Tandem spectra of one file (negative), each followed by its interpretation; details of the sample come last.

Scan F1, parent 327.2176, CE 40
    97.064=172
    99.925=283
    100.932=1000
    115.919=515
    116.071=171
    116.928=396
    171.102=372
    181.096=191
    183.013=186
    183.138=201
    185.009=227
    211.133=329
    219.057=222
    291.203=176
Small ions: 116.071 C5H10NO2-. No formula scored well. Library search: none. It comes off at 348 s.

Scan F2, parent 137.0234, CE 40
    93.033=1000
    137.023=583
Ion C7H5O3-, likely [M-H]- of C7H6O3; structure open. A better scan would help confirm this. Confidence 0.76. It comes off at 348 s.
Peak formulas, by exact mass: 93.033 C6H5O- (loss of CO2); 137.023 C7H5O3- (precursor)
Possible structures for C7H6O3 [M-H]- (probability): Salicylic acid, O=C(O)c1ccccc1O (0.23); 4-Hydroxybenzoic acid, O=C(O)c1ccc(O)cc1 (0.12); O=C(O)C1=CC(=CO)C=C1 (0.07); 3-hydroxybenzoic acid, O=C(O)c1cccc(O)c1 (0.07); other (0.51)

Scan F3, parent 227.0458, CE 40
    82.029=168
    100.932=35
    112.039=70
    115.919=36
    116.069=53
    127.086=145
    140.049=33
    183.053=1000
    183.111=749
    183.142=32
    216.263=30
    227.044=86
Ion C12H7N2O3-, likely [M-H]- of C12H8N2O3; structure open. The spectrum may be mixed. It comes off at 348 s.

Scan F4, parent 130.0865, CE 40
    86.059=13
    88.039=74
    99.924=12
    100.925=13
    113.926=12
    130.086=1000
Ion formula probably C6H12NO2-. Confidence 0.89. It comes off at 349 s.
Peak formulas, by exact mass: 86.059 C4H8NO- (loss of C2H4O); 88.039 C3H6NO2- (loss of C3H6); 130.086 C6H12NO2- (precursor)

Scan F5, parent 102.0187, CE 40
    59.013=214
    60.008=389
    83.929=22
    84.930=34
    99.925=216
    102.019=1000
Ion formula probably C3H4NO3-. Confidence 0.83. The spectrum may be mixed. It comes off at 349 s.
Peak formulas, by exact mass: 59.013 C2H3O2- (loss of HNCO); 60.008 CH2NO2- (loss of C2H2O); 102.019 C3H4NO3- (precursor)

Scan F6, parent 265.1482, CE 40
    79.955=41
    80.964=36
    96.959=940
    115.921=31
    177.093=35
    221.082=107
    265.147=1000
[M-H]- of C12H26O4S; probably Dodecyl sulfate, CCCCCCCCCCCCOS(=O)(=O)O or a near isomer. Class: Organic sulfuric acids and derivatives. A better scan would help confirm this. Confidence 0.74. It comes off at 349 s.
Peak formulas, by exact mass: 96.959 HO4S- (loss of C12H24); 221.082 C9H17O4S- (loss of C3H8); 265.147 C12H25O4S- (precursor)
Possible structures for C12H26O4S [M-H]- (probability): Dodecyl sulfate, CCCCCCCCCCCCOS(=O)(=O)O (0.74); other (0.26)

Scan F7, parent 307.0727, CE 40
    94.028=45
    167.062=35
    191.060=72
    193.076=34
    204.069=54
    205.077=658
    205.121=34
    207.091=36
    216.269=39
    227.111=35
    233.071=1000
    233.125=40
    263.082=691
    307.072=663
Likely Flazin, O=C(O)c1cc2c([nH]c3ccccc32)c(-c2ccc(CO)o2)n1 (C17H12N2O4, [M-H]-). Class: Harmala alkaloids. Confidence 0.75. It comes off at 349 s.
Peak formulas, by exact mass: 94.028 C5H4NO-; 191.060 C13H7N2- (loss of C4H4O4); 205.077 C14H9N2- (loss of C3H2O4); 233.071 C15H9N2O- (loss of C2H2O3); 263.082 C16H11N2O2- (loss of CO2); 307.072 C17H11N2O4- (precursor)
Possible structures for C17H12N2O4 [M-H]- (probability): Flazin, O=C(O)c1cc2c([nH]c3ccccc32)c(-c2ccc(CO)o2)n1 (0.75); other (0.25)

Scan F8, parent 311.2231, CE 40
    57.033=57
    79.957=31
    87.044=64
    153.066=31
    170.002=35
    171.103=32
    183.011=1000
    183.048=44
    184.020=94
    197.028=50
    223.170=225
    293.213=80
Composition C18H31O4-; not identified further. It comes off at 349 s.
